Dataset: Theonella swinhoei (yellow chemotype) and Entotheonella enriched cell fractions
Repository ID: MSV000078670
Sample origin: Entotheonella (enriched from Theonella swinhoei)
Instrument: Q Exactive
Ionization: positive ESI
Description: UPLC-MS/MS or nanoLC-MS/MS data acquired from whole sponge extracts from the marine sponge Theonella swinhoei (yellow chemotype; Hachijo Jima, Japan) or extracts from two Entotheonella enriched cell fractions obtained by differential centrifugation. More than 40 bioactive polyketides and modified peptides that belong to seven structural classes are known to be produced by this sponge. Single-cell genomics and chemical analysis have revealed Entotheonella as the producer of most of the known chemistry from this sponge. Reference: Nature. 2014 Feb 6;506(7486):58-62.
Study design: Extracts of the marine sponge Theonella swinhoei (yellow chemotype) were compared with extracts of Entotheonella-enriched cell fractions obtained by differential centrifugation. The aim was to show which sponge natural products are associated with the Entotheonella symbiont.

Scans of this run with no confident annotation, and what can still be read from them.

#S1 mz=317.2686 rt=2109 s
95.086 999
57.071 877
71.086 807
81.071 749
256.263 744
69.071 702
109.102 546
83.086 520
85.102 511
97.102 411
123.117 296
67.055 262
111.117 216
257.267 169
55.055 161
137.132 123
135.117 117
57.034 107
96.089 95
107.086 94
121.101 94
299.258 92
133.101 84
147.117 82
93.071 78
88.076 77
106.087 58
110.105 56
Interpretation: Fragments with one fitting formula: 111.117 C8H15+, 109.102 C8H13+, 107.086 C8H11+, 106.087 C4H12NO2+, 97.102 C7H13+, 95.086 C7H11+, 93.071 C7H9+, 88.076 C4H10NO+, 85.102 C6H13+, 83.086 C6H11+, 81.071 C6H9+, 71.086 C5H11+, 69.071 C5H9+, 67.055 C5H7+.

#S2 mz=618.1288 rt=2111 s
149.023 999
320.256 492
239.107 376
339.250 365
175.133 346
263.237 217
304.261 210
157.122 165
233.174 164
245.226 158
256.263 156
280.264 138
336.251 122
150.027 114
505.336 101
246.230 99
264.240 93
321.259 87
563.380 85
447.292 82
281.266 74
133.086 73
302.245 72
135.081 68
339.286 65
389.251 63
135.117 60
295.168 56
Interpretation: Fragments with one fitting formula: 135.117 C10H15+, 135.081 C9H11O+.

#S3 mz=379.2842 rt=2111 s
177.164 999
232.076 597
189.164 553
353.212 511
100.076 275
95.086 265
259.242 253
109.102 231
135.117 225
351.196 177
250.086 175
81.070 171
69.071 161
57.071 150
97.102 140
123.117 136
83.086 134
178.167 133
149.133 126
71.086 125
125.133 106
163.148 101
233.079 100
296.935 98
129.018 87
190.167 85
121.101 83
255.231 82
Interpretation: Fragments with one fitting formula: 149.133 C11H17+, 135.117 C10H15+, 125.133 C9H17+, 123.117 C9H15+, 121.101 C9H13+, 109.102 C8H13+, 100.076 C5H10NO+, 97.102 C7H13+, 95.086 C7H11+, 83.086 C6H11+, 81.070 C6H9+, 71.086 C5H11+, 69.071 C5H9+, 57.071 C4H9+.

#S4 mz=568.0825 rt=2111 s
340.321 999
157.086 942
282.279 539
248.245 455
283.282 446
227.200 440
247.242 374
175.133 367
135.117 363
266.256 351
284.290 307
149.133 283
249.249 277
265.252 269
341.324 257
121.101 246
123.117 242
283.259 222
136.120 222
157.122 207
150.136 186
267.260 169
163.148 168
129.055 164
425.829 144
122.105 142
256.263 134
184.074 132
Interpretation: Fragments with one fitting formula: 149.133 C11H17+, 135.117 C10H15+, 129.055 C6H9O3+, 123.117 C9H15+, 121.101 C9H13+.

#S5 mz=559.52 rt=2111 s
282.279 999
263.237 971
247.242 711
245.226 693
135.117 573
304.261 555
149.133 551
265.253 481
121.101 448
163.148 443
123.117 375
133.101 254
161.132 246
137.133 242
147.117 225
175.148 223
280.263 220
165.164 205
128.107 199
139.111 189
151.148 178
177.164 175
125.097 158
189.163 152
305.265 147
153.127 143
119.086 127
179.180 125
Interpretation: Fragments with one fitting formula: 151.148 C11H19+, 137.133 C10H17+, 135.117 C10H15+, 128.107 C7H14NO+, 125.097 C8H13O+, 123.117 C9H15+, 121.101 C9H13+, 119.086 C9H11+.

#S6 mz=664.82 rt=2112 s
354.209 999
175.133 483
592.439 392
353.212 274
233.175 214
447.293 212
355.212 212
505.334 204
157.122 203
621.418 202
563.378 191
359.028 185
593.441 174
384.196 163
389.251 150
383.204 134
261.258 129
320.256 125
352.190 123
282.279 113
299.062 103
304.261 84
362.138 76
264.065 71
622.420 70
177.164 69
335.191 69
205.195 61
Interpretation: Not annotated.

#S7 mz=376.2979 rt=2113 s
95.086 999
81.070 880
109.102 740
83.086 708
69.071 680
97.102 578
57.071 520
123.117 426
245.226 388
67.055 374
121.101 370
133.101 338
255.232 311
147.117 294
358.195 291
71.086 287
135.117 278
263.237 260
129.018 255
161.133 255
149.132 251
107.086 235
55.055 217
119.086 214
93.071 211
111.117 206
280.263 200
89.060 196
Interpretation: Fragments with one fitting formula: 135.117 C10H15+, 123.117 C9H15+, 121.101 C9H13+, 119.086 C9H11+, 111.117 C8H15+, 109.102 C8H13+, 107.086 C8H11+, 97.102 C7H13+, 95.086 C7H11+, 93.071 C7H9+, 89.060 C4H9O2+, 83.086 C6H11+, 81.070 C6H9+, 71.086 C5H11+, 69.071 C5H9+, 67.055 C5H7+, 55.055 C4H7+. Possible markers: 89.060 (polyethylene glycol unit).

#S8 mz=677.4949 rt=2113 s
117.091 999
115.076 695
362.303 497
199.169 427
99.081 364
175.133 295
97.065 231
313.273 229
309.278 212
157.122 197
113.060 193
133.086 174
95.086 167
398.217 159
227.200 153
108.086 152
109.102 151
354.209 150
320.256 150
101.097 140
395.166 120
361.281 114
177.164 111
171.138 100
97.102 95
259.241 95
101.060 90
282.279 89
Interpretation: Fragments with one fitting formula: 117.091 C6H13O2+, 115.076 C6H11O2+, 113.060 C6H9O2+, 109.102 C8H13+, 101.097 C6H13O+, 101.060 C5H9O2+, 99.081 C6H11O+, 97.102 C7H13+, 97.065 C6H9O+, 95.086 C7H11+.

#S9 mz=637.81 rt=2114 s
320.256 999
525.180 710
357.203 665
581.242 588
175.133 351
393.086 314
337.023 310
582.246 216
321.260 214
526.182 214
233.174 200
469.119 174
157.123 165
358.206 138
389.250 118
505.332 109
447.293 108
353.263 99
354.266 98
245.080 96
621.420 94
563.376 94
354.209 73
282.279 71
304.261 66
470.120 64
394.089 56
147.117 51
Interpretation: Fragments with one fitting formula: 157.123 C9H17O2+, 147.117 C11H15+.

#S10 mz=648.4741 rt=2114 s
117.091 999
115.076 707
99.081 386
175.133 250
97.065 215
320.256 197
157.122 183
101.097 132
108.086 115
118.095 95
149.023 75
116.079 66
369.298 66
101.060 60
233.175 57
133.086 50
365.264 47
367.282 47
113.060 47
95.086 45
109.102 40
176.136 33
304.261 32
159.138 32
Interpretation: Fragments with one fitting formula: 117.091 C6H13O2+, 115.076 C6H11O2+, 101.097 C6H13O+, 101.060 C5H9O2+, 99.081 C6H11O+, 97.065 C6H9O+.

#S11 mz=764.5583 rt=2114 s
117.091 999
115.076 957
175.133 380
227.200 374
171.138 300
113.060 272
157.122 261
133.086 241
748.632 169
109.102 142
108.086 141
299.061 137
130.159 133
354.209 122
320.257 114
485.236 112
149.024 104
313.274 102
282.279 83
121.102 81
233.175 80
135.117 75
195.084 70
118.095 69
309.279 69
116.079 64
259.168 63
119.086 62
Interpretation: Fragments with one fitting formula: 130.159 C8H20N+, 121.102 C9H13+, 119.086 C9H11+, 117.091 C6H13O2+, 115.076 C6H11O2+, 113.060 C6H9O2+, 109.102 C8H13+.

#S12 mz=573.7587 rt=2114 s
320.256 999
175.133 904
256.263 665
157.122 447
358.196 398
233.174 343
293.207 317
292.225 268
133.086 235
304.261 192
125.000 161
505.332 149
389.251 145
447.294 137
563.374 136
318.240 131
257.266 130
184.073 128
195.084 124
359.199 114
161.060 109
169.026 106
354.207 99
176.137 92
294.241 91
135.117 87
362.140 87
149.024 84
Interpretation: Fragments with one fitting formula: 135.117 C10H15+.

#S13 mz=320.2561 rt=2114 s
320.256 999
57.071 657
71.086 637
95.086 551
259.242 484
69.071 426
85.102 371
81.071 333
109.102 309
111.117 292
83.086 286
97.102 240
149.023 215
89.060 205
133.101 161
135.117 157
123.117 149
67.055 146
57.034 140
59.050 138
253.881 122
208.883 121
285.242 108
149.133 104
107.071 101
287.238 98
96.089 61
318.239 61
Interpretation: Fragments with one fitting formula: 123.117 C9H15+, 111.117 C8H15+, 109.102 C8H13+, 107.071 C4H11O3+, 97.102 C7H13+, 95.086 C7H11+, 89.060 C4H9O2+, 85.102 C6H13+, 83.086 C6H11+, 81.071 C6H9+, 71.086 C5H11+, 69.071 C5H9+, 67.055 C5H7+, 59.050 C3H7O+. Possible markers: 89.060 (polyethylene glycol unit).

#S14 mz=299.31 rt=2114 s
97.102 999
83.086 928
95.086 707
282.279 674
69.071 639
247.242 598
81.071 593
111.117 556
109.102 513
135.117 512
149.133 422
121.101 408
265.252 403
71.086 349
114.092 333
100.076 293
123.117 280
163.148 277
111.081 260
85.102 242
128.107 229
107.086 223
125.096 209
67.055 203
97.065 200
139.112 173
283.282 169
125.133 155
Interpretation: Fragments with one fitting formula: 97.102 C7H13+, 97.065 C6H9O+, 95.086 C7H11+, 85.102 C6H13+, 83.086 C6H11+, 81.071 C6H9+, 71.086 C5H11+, 69.071 C5H9+, 67.055 C5H7+.

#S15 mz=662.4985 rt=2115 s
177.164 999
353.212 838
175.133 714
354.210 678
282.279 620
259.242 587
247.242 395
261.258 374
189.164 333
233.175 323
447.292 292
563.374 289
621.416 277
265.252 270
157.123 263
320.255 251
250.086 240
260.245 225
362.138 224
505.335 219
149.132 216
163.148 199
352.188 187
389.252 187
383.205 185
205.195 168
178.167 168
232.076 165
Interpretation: Fragments with one fitting formula: 157.123 C9H17O2+.
